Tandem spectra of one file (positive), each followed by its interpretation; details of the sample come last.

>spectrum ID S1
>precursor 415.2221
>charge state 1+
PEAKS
m/z:415.2214; int:9999; label:precursor
m/z:176.9926; int:1565; label:C3H7NaO5P+
m/z:177.0280; int:59
Call: Ion C19H37NaO6P+, likely [M+Na]+ of C19H37O6P; structure open. Likely class: Glycerophospholipids. Estimated probability 0.72. RT 959 s. Collision energy 32.
Structure candidates for C19H37O6P [M+Na]+, most likely first: CPA(16:0/0:0), CCCCCCCCCCCCCCCC(=O)OCC1COP(=O)(O)O1, p=0.41 | not listed, p=0.59

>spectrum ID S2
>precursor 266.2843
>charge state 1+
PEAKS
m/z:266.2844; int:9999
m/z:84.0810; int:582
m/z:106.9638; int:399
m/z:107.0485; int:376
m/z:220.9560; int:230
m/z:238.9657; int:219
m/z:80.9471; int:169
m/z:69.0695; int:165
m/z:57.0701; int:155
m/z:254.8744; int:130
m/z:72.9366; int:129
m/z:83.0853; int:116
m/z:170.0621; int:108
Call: Best ion formula, uncertain: C18H36N+. Possibly formed in the source. RT 960 s. Collision energy 32.

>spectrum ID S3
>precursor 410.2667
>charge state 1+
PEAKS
m/z:155.0103; int:9999; label:C3H8O5P+
m/z:393.2387; int:2215
m/z:239.2377; int:1765; label:C16H31O+
m/z:95.0850; int:1247; label:C7H11+
m/z:109.1012; int:1149; label:C8H13+
m/z:98.9843; int:1127; label:H4O4P+
m/z:71.0853; int:1101; label:C5H11+
m/z:57.0699; int:795; label:C4H9+
m/z:155.0374; int:764
m/z:83.0858; int:571; label:C6H11+
m/z:81.0703; int:498; label:C6H9+
Call: [M+NH4]+ of C19H37O6P; a weak lead is CPA(16:0/0:0), CCCCCCCCCCCCCCCC(=O)OCC1COP(=O)(O)O1 or something close to it. Likely class: Glycerophospholipids. Estimated probability 0.70. RT 961 s. Collision energy 32.
Structure candidates for C19H37O6P [M+NH4]+, most likely first: CPA(16:0/0:0), CCCCCCCCCCCCCCCC(=O)OCC1COP(=O)(O)O1, p=0.70 | not listed, p=0.30

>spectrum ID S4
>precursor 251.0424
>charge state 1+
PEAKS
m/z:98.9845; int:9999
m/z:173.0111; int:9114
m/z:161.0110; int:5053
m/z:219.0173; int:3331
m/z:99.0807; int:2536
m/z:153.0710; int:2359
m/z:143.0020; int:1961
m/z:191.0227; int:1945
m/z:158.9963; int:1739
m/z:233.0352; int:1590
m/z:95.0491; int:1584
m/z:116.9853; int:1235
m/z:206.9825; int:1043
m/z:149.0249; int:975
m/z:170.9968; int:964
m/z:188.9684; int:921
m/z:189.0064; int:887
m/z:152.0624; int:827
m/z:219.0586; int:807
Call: Likely metal adduct ion. Estimated probability 0.53. The spectrum may be mixed. RT 961 s. Collision energy 32.

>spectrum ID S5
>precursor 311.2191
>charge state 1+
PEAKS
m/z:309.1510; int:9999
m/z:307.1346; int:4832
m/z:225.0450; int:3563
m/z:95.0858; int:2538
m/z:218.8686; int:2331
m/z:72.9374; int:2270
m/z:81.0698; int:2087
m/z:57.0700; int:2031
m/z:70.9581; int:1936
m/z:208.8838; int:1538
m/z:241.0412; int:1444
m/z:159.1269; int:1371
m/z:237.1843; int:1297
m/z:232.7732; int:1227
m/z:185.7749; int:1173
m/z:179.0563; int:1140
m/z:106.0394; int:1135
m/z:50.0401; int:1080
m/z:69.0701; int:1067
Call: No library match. Formula: undetermined. Fragments with one fitting formula: 95.0858 C7H11+, 81.0698 C6H9+, 69.0701 C5H9+, 57.0700 C4H9+. The spectrum may be mixed. RT 963 s. Collision energy 32.

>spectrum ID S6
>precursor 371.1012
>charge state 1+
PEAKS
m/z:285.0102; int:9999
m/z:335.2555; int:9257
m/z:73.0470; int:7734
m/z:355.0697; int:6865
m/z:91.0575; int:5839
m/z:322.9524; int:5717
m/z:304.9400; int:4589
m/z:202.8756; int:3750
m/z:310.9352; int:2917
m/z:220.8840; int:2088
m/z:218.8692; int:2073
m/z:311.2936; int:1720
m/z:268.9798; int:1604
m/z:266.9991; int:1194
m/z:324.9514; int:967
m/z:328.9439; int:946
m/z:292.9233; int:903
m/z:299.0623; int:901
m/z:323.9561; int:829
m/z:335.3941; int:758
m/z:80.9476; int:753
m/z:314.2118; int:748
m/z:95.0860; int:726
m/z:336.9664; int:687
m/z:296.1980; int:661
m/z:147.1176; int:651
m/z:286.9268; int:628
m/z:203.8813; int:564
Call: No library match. Formula: undetermined. Fragments with one fitting formula: 95.0860 C7H11+. The spectrum may be mixed. RT 963 s. Collision energy 32.

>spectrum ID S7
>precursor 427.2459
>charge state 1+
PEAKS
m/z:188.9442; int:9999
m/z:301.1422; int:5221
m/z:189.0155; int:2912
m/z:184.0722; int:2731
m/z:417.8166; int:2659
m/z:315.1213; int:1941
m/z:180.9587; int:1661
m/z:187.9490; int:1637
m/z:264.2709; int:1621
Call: Best ion formula, uncertain: C24H36NaO5+. The spectrum may be mixed. RT 963 s. Collision energy 32.

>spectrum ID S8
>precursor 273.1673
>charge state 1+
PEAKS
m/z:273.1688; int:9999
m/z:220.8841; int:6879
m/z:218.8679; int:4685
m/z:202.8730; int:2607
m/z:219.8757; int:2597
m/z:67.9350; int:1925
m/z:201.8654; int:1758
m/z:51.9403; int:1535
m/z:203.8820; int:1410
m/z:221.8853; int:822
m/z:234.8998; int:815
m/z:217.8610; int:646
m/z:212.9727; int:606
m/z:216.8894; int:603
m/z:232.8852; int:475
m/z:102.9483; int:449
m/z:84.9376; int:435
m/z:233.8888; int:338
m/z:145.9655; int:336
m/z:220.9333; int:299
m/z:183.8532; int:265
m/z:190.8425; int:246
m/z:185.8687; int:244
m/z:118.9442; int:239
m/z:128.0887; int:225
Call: Likely inorganic or metal-containing ion. Estimated probability 0.80. The spectrum may be mixed. RT 963 s. Collision energy 32.

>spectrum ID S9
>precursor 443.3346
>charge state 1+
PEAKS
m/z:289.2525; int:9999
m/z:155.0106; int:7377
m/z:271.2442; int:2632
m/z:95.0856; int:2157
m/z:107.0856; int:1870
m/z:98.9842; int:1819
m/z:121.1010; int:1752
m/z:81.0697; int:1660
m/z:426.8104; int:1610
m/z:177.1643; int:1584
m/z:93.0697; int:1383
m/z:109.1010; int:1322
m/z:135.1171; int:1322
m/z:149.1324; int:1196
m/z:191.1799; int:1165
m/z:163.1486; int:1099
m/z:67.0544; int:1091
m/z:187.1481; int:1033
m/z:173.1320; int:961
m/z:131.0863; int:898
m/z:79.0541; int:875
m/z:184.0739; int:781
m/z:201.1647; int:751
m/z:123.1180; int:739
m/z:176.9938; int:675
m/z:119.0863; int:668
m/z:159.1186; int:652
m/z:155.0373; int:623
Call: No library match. Formula: undetermined. Fragments with one fitting formula: 173.1320 C13H17+, 163.1486 C12H19+, 149.1324 C11H17+, 135.1171 C10H15+, 121.1010 C9H13+, 109.1010 C8H13+, 107.0856 C8H11+, 95.0856 C7H11+, 93.0697 C7H9+, 81.0697 C6H9+, 79.0541 C6H7+, 67.0544 C5H7+. The spectrum may be mixed. RT 969 s. Collision energy 32.

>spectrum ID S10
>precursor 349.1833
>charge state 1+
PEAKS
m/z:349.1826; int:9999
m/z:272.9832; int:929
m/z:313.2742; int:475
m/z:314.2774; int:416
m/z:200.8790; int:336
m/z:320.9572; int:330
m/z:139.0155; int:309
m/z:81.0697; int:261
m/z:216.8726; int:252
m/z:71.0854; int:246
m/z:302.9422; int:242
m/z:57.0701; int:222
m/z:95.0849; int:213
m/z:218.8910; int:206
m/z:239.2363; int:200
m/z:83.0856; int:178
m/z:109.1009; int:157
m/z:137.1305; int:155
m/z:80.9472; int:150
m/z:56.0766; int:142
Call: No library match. Formula: undetermined. Fragments with one fitting formula: 109.1009 C8H13+, 83.0856 C6H11+, 81.0697 C6H9+, 71.0854 C5H11+, 57.0701 C4H9+. The spectrum may be mixed. RT 969 s. Collision energy 32.

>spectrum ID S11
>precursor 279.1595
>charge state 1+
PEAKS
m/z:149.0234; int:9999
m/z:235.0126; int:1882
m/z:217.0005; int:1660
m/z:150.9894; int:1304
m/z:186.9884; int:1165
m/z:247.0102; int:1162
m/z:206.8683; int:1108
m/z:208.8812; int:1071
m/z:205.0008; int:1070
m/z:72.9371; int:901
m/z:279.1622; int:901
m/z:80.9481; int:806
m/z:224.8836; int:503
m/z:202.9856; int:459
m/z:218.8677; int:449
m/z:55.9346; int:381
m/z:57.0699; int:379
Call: Ion formula C16H23O4+; adduct and structure open. The spectrum may be mixed. RT 969 s. Collision energy 32.

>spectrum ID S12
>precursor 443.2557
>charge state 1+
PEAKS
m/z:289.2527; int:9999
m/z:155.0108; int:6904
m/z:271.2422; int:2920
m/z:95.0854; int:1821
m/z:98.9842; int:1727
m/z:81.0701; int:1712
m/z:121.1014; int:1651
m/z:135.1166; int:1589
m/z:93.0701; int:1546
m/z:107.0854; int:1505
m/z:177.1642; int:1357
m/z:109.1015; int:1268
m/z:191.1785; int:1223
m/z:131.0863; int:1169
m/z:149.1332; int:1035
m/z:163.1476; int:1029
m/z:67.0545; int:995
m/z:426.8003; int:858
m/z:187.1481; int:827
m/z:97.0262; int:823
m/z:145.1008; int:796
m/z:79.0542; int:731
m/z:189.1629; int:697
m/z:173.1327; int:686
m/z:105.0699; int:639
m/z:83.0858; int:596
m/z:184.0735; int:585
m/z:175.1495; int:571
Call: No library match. Formula candidates: C23H40O6P+, score 0.78. Top candidate: [M+H]+ of C23H39O6P. If C23H40O6P+: main product ions: 289.2527 C20H33O+, 271.2422 C20H31+, 187.1481 C14H19+, 177.1642 C13H21+, 173.1327 C13H17+, 163.1476 C12H19+, 155.0108 C3H8O5P+, 149.1332 C11H17+, 145.1008 C11H13+, 135.1166 C10H15+, 131.0863 C10H11+, 121.1014 C9H13+, 109.1015 C8H13+, 107.0854 C8H11+, 105.0699 C8H9+, 98.9842 H4O4P+, 95.0854 C7H11+, 93.0701 C7H9+, 83.0858 C6H11+, 81.0701 C6H9+, 79.0542 C6H7+, 67.0545 C5H7+. RT 972 s. Collision energy 32.

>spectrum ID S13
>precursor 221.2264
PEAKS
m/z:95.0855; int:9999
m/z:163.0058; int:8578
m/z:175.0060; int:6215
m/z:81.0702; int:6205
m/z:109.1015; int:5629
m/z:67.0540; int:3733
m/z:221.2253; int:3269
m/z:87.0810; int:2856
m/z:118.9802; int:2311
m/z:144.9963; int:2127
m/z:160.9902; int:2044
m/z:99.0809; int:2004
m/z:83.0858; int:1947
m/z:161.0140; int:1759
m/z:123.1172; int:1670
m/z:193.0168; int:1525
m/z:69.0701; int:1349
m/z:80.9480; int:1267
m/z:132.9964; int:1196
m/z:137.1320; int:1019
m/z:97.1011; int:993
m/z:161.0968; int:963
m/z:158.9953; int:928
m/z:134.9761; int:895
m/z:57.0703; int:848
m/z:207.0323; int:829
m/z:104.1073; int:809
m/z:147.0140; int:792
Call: Ion formula C16H29+; adduct and structure open. RT 973 s. Collision energy 32.

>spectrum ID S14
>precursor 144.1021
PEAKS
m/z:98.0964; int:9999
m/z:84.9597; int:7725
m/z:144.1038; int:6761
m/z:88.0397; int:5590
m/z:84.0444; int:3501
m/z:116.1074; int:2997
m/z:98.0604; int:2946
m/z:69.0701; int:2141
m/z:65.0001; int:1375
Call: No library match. Formula: undetermined. Losses from the precursor: CO to 116.1074, CH2O2 to 98.0964, C2H6O to 98.0604, C4H8 to 88.0397. Fragments with one fitting formula: 116.1074 C6H14NO+, 98.0964 C6H12N+, 98.0604 C5H8NO+, 88.0397 C3H6NO2+, 84.0444 C4H6NO+, 69.0701 C5H9+. RT 973 s. Collision energy 32.

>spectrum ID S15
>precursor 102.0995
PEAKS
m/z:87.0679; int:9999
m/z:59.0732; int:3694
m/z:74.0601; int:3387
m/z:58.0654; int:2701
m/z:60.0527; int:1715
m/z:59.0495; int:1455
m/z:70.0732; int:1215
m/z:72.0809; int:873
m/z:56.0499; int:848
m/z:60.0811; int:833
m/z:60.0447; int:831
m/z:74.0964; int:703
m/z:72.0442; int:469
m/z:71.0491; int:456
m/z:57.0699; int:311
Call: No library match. Formula: undetermined. The spectrum may be mixed. RT 973 s. Collision energy 32.

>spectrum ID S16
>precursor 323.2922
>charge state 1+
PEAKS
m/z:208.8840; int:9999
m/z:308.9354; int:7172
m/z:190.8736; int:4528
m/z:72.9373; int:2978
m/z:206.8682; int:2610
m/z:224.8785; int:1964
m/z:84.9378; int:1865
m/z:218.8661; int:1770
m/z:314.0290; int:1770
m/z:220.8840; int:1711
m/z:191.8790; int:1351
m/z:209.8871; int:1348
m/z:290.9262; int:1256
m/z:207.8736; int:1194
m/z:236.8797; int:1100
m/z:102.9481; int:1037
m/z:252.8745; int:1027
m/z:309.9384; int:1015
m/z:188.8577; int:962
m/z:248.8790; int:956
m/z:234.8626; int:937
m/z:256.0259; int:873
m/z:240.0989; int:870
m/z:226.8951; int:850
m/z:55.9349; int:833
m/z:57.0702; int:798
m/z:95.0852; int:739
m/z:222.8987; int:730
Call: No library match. Formula: undetermined. Fragments with one fitting formula: 95.0852 C7H11+, 57.0702 C4H9+. The spectrum may be mixed. RT 974 s. Collision energy 32.

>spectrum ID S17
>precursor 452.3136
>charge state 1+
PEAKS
m/z:280.2997; int:9999; label:C19H38N+
m/z:298.3102; int:5468; label:C19H40NO+
m/z:452.3180; int:4941; label:precursor
m/z:434.3020; int:2406; label:C22H45NO5P+
m/z:84.0809; int:850; label:C5H10N+
m/z:155.0114; int:662; label:C3H8O5P+
m/z:378.2786; int:656
m/z:302.7834; int:637
m/z:69.0703; int:408; label:C5H9+
m/z:125.1284; int:393
Call: Tentatively the lipid LPE O-17:1 (C22H46NO6P, [M+H]+). Estimated probability 0.64. RT 976 s. Collision energy 32.

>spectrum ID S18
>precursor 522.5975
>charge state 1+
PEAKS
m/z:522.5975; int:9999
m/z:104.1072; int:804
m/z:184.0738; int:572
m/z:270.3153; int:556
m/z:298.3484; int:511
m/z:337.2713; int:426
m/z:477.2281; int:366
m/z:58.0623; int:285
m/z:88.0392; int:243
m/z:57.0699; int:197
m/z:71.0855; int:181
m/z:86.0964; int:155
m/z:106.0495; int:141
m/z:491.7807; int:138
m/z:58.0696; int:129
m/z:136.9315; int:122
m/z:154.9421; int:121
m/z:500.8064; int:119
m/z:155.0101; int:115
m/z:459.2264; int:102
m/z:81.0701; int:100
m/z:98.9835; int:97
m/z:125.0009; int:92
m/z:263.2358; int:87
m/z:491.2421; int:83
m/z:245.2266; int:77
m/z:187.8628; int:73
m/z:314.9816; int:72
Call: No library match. Formula: undetermined. Fragments with one fitting formula: 106.0495 C3H8NO3+, 104.1072 C5H14NO+, 88.0392 C3H6NO2+, 86.0964 C5H12N+, 81.0701 C6H9+, 71.0855 C5H11+, 57.0699 C4H9+. RT 976 s. Collision energy 32.

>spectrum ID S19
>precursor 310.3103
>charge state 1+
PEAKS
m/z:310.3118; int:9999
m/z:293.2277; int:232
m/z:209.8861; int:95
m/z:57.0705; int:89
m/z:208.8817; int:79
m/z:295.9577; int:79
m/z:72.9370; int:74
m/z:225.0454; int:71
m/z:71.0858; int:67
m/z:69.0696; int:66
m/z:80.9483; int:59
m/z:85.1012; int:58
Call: Ion formula C20H40NO+; adduct and structure open. A better scan would help confirm this. RT 978 s. Collision energy 32.

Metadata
Acquired on: Thermo Q Exactive HF-X Orbitrap
Sample: run type: pooled QC; material: Seminal plasma; chromatography: Reversed phase; Acquity UPLC HSS T3 C18 (100 x 2.1mm, 1.8um)
Dataset: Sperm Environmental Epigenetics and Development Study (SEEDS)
